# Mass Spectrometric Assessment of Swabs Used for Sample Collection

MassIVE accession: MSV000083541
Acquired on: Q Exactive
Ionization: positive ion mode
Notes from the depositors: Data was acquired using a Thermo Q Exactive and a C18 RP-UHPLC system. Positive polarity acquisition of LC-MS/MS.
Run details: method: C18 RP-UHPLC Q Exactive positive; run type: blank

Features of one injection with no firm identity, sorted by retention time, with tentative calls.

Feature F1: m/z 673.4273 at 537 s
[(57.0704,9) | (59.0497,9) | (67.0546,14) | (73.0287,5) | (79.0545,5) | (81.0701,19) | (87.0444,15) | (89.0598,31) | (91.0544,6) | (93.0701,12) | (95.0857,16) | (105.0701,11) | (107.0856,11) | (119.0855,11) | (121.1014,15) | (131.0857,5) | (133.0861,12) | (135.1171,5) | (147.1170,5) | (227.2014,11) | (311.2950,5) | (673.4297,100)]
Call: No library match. Formula candidates: C34H61N2O11+, score 0.21. By mass alone: 147.1170 C11H15+, 135.1171 C10H15+, 121.1014 C9H13+, 119.0855 C9H11+, 107.0856 C8H11+, 105.0701 C8H9+, 95.0857 C7H11+, 93.0701 C7H9+, 91.0544 C7H7+, 89.0598 C4H9O2+, 87.0444 C4H7O2+, 81.0701 C6H9+, 79.0545 C6H7+, 73.0287 C3H5O2+, 67.0546 C5H7+, 59.0497 C3H7O+, 57.0704 C4H9+.

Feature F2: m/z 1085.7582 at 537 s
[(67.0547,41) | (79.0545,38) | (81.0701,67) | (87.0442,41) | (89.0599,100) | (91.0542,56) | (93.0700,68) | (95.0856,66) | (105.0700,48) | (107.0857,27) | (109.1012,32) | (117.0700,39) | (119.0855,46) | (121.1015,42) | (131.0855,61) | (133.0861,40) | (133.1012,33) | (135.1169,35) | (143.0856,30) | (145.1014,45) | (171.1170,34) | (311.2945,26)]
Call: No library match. No confident formula. By mass alone: 171.1170 C13H15+, 145.1014 C11H13+, 143.0856 C11H11+, 135.1169 C10H15+, 121.1015 C9H13+, 119.0855 C9H11+, 117.0700 C9H9+, 109.1012 C8H13+, 107.0857 C8H11+, 105.0700 C8H9+, 95.0856 C7H11+, 93.0700 C7H9+, 91.0542 C7H7+, 89.0599 C4H9O2+, 87.0442 C4H7O2+, 81.0701 C6H9+, 79.0545 C6H7+, 67.0547 C5H7+.

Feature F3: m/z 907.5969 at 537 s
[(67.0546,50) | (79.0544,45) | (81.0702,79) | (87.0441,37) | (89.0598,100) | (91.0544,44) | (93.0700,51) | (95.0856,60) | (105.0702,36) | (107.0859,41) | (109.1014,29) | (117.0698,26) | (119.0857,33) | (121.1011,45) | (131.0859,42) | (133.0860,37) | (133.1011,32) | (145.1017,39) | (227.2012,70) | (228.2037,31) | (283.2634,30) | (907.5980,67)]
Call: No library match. No confident formula. By mass alone: 145.1017 C11H13+, 121.1011 C9H13+, 119.0857 C9H11+, 117.0698 C9H9+, 109.1014 C8H13+, 107.0859 C8H11+, 105.0702 C8H9+, 95.0856 C7H11+, 93.0700 C7H9+, 91.0544 C7H7+, 89.0598 C4H9O2+, 87.0441 C4H7O2+, 81.0702 C6H9+, 79.0544 C6H7+, 67.0546 C5H7+.

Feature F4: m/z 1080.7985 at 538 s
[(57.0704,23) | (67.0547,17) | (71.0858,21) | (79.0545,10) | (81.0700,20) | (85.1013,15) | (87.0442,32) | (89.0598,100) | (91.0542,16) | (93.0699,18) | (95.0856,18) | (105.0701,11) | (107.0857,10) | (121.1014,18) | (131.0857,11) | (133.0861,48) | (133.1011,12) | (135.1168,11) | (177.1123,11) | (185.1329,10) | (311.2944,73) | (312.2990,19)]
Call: [M+NH4]+ of C54H110O19; a weak lead is CCCCCCCCCCCCCCCCCCOCCOCCOCCOCCOCCOCCOCCOCCOCCOCCOCCOCCOCCOCCOCCOCCOCCOCCO or something close to it. Likely class: Organooxygen compounds. This scan alone may not settle the call.
Chance of each structure for C54H110O19 [M+NH4]+: CCCCCCCCCCCCCCCCCCOCCOCCOCCOCCOCCOCCOCCOCCOCCOCCOCCOCCOCCOCCOCCOCCOCCOCCO (0.36); not listed (0.64)
Peak formulas, by exact mass: 311.2944 C20H39O2+; 185.1329 C14H17+; 135.1168 C10H15+; 121.1014 C9H13+; 107.0857 C8H11+; 105.0701 C8H9+; 95.0856 C7H11+; 93.0699 C7H9+; 91.0542 C7H7+; 89.0598 C4H9O2+; 87.0442 C4H7O2+; 85.1013 C6H13+; 81.0700 C6H9+; 79.0545 C6H7+; 71.0858 C5H11+; 67.0547 C5H7+; 57.0704 C4H9+

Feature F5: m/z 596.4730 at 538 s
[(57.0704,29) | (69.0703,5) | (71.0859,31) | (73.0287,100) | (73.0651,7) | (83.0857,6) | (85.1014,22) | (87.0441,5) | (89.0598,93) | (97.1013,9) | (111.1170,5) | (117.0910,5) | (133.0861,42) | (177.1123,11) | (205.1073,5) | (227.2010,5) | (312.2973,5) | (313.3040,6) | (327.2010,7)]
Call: Ion formula probably C31H66NO9+. The call may need more than this one scan.
Chance of each structure for C31H62O9 [M+NH4]+: CCCCCCCCCCCCCCCCC(=O)OCCOCCOCCOCCOCCOCCOCCO (in silico) (0.11); not listed (0.89)
Peak formulas, by exact mass: 327.2010 C14H31O8+; 227.2010 C14H27O2+; 205.1073 C9H17O5+; 117.0910 C6H13O2+; 111.1170 C8H15+; 97.1013 C7H13+; 87.0441 C4H7O2+; 85.1014 C6H13+; 83.0857 C6H11+; 73.0651 C4H9O+; 73.0287 C3H5O2+; 71.0859 C5H11+; 69.0703 C5H9+; 57.0704 C4H9+

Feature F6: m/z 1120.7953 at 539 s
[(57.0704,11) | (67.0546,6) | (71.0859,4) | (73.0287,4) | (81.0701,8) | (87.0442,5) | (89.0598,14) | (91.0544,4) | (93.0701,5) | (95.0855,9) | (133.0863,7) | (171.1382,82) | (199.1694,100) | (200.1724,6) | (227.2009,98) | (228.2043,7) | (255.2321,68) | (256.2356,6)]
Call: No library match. No confident formula. By mass alone: 171.1382 C10H19O2+, 95.0855 C7H11+, 89.0598 C4H9O2+, 87.0442 C4H7O2+, 81.0701 C6H9+, 67.0546 C5H7+.

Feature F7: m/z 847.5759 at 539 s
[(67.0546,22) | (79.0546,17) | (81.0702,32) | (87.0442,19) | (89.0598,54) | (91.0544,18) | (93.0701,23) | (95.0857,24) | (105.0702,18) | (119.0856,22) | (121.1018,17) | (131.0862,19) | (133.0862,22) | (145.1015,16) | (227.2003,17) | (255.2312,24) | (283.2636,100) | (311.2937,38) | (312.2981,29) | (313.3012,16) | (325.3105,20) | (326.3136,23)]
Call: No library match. No confident formula. By mass alone: 145.1015 C11H13+, 119.0856 C9H11+, 105.0702 C8H9+, 95.0857 C7H11+, 93.0701 C7H9+, 91.0544 C7H7+, 89.0598 C4H9O2+, 87.0442 C4H7O2+, 81.0702 C6H9+, 79.0546 C6H7+, 67.0546 C5H7+.

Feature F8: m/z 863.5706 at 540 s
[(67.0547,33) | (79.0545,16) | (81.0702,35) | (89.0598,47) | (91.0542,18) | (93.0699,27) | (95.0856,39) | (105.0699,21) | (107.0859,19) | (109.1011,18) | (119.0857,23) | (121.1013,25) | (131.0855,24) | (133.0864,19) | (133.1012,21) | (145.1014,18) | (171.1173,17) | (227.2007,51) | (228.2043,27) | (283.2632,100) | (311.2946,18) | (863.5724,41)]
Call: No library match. No confident formula. By mass alone: 171.1173 C13H15+, 145.1014 C11H13+, 121.1013 C9H13+, 119.0857 C9H11+, 109.1011 C8H13+, 107.0859 C8H11+, 105.0699 C8H9+, 95.0856 C7H11+, 93.0699 C7H9+, 91.0542 C7H7+, 89.0598 C4H9O2+, 81.0702 C6H9+, 79.0545 C6H7+, 67.0547 C5H7+.

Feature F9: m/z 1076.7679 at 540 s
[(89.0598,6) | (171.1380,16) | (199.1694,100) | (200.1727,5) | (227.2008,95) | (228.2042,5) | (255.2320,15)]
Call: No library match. No confident formula. By mass alone: 171.1380 C10H19O2+, 89.0598 C4H9O2+.

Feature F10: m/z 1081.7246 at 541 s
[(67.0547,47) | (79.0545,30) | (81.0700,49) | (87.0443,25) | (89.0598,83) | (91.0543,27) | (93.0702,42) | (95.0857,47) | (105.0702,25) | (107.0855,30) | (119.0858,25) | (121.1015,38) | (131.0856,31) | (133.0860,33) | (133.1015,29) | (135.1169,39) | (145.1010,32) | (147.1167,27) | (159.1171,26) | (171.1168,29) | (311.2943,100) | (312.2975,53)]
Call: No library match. No confident formula. By mass alone: 171.1168 C13H15+, 159.1171 C12H15+, 147.1167 C11H15+, 145.1010 C11H13+, 135.1169 C10H15+, 121.1015 C9H13+, 119.0858 C9H11+, 107.0855 C8H11+, 105.0702 C8H9+, 95.0857 C7H11+, 93.0702 C7H9+, 91.0543 C7H7+, 89.0598 C4H9O2+, 87.0443 C4H7O2+, 81.0700 C6H9+, 79.0545 C6H7+, 67.0547 C5H7+.

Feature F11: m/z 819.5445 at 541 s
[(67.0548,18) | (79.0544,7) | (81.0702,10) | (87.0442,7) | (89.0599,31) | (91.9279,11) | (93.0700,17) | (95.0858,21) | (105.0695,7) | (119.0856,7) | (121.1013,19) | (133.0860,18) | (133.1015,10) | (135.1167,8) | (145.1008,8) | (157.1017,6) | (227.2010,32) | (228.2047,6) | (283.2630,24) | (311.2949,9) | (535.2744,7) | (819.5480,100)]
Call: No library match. No confident formula. By mass alone: 157.1017 C12H13+, 135.1167 C10H15+, 121.1013 C9H13+, 119.0856 C9H11+, 105.0695 C8H9+, 95.0858 C7H11+, 93.0700 C7H9+, 89.0599 C4H9O2+, 87.0442 C4H7O2+, 81.0702 C6H9+, 79.0544 C6H7+, 67.0548 C5H7+.

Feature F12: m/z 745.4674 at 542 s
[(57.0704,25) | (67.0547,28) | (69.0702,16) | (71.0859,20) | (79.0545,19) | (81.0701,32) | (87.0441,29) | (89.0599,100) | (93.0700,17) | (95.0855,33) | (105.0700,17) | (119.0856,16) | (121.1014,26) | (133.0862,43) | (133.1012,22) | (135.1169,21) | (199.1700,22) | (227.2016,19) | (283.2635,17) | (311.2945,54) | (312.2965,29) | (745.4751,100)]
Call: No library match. No confident formula. By mass alone: 135.1169 C10H15+, 121.1014 C9H13+, 119.0856 C9H11+, 105.0700 C8H9+, 95.0855 C7H11+, 93.0700 C7H9+, 89.0599 C4H9O2+, 87.0441 C4H7O2+, 81.0701 C6H9+, 79.0545 C6H7+, 71.0859 C5H11+, 69.0702 C5H9+, 67.0547 C5H7+, 57.0704 C4H9+.

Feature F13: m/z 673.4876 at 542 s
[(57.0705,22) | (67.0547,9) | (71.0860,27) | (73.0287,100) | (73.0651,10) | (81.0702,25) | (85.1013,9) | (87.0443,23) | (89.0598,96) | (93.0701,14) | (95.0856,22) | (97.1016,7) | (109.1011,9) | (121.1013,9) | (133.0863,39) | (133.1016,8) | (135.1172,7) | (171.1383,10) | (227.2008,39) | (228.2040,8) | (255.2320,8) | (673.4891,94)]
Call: Ion formula probably C35H70NaO10+. This ion alone may not settle the call.
Peak formulas, by exact mass: 673.4891 precursor; 255.2320 C16H31O2+; 227.2008 C14H27O2+; 171.1383 C10H19O2+; 135.1172 C10H15+; 121.1013 C9H13+; 109.1011 C8H13+; 97.1016 C7H13+; 95.0856 C7H11+; 93.0701 C7H9+; 87.0443 C4H7O2+; 85.1013 C6H13+; 81.0702 C6H9+; 73.0651 C4H9O+; 73.0287 C3H5O2+; 71.0860 C5H11+; 67.0547 C5H7+; 57.0705 C4H9+

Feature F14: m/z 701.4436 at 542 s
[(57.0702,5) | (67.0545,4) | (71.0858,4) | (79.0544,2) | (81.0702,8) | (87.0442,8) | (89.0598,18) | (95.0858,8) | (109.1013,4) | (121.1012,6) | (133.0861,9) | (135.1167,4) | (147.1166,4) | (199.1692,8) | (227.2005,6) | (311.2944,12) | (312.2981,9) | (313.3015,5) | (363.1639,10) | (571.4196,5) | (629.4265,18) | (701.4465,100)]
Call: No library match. No confident formula. By mass alone: 147.1166 C11H15+, 135.1167 C10H15+, 121.1012 C9H13+, 109.1013 C8H13+, 95.0858 C7H11+, 89.0598 C4H9O2+, 87.0442 C4H7O2+, 81.0702 C6H9+, 79.0544 C6H7+, 71.0858 C5H11+, 67.0545 C5H7+, 57.0702 C4H9+.

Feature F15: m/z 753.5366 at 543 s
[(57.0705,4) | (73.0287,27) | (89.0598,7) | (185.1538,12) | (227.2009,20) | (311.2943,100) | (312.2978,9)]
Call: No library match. Formula candidates: C39H77O13+, score 0.32. By mass alone: 89.0598 C4H9O2+, 73.0287 C3H5O2+.

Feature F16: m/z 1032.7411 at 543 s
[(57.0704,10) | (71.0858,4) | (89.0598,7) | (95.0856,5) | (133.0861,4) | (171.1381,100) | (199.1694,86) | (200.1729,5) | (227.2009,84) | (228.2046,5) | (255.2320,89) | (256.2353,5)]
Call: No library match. No confident formula. By mass alone: 171.1381 C10H19O2+, 95.0856 C7H11+, 89.0598 C4H9O2+, 57.0704 C4H9+.

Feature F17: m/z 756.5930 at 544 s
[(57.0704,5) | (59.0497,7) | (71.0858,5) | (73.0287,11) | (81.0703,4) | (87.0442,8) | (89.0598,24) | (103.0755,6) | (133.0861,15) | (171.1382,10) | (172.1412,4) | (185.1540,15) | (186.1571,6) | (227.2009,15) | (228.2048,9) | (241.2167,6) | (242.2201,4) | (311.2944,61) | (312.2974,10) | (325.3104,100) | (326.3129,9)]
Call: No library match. No confident formula. By mass alone: 171.1382 C10H19O2+, 103.0755 C5H11O2+, 89.0598 C4H9O2+, 87.0442 C4H7O2+, 73.0287 C3H5O2+, 57.0704 C4H9+.

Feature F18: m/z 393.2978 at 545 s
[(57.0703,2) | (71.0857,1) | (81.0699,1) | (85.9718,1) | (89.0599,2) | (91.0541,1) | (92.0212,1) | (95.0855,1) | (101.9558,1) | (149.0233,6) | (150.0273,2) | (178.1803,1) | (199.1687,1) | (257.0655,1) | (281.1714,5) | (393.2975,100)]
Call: Composition C22H42NaO4+; not identified further.

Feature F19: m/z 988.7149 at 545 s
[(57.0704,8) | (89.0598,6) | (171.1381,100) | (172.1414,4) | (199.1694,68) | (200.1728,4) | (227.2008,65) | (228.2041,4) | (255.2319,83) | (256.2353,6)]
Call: Ion formula probably C50H102NO17+.
Chance of each structure for C50H98O17 [M+NH4]+: CCCCCCCCCCCCCC(=O)OCCOCCOCCOCCOCCOCCOCCOCCOCCOCCOCCOCCOCCOCCOC(=O)CCCCCCC (in silico) (0.17); not listed (0.83)
Peak formulas, by exact mass: 255.2319 C16H31O2+; 227.2008 C14H27O2+; 199.1694 C12H23O2+; 171.1381 C10H19O2+; 89.0598 C4H9O2+; 57.0704 C4H9+

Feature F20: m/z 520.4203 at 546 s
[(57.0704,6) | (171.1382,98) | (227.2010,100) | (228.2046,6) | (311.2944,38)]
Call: [M+NH4]+ of C28H54O7; a weak lead is CCCCCCCCCCCC(=O)OCCOCCOCCOCCOC(=O)CCCCCCC or something close to it.
Chance of each structure for C28H54O7 [M+NH4]+: CCCCCCCCCCCC(=O)OCCOCCOCCOCCOC(=O)CCCCCCC (0.35); CCCCCCCCCCCC(=O)OCCOCCOCCOCCOC(=O)C(CC)CCCC (0.24); not listed (0.41)
Peak formulas, by exact mass: 311.2944 C20H39O2+; 227.2010 C14H27O2+; 171.1382 C10H19O2+; 57.0704 C4H9+

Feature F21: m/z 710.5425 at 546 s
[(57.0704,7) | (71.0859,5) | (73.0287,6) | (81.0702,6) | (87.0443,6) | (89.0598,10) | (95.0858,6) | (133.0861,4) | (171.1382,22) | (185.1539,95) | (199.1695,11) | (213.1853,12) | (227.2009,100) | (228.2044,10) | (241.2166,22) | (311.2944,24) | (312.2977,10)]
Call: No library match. Formula candidates: C37H76NO11+, score 0.10. By mass alone: 171.1382 C10H19O2+, 95.0858 C7H11+, 89.0598 C4H9O2+, 87.0443 C4H7O2+, 81.0702 C6H9+, 73.0287 C3H5O2+, 57.0704 C4H9+.

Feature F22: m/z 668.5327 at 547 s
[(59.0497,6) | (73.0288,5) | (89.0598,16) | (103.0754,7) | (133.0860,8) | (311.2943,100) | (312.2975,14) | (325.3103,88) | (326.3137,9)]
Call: Ion formula probably C35H74NO10+. This scan alone may not settle the call.
Chance of each structure for C35H70O10 [M+NH4]+: CCCCCCCCCCCCCCCCCC(=O)OCCOCCOCCOCCOCCOCCOCCOCCOC (0.37); not listed (0.63)
Peak formulas, by exact mass: 325.3103 C21H41O2+; 311.2943 C20H39O2+; 103.0754 C5H11O2+; 73.0288 C3H5O2+; 59.0497 C3H7O+
